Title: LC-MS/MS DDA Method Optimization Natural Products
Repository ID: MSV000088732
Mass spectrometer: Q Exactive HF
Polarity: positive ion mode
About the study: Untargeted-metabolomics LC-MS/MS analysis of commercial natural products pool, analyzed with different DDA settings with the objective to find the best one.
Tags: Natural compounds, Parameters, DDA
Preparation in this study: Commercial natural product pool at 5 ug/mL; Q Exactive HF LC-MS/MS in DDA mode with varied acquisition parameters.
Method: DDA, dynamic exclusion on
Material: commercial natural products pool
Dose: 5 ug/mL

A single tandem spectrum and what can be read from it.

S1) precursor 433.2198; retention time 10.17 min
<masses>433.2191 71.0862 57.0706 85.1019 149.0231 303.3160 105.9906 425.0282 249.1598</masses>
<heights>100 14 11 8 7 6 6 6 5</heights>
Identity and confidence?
Best ion formula, uncertain: C22H34NaO7+. This scan alone may not settle the call.
Peak formulas, by exact mass: 57.0706 C4H9+; 71.0862 C5H11+; 85.1019 C6H13+; 149.0231 C8H5O3+; 433.2191 C22H34NaO7+ (precursor)
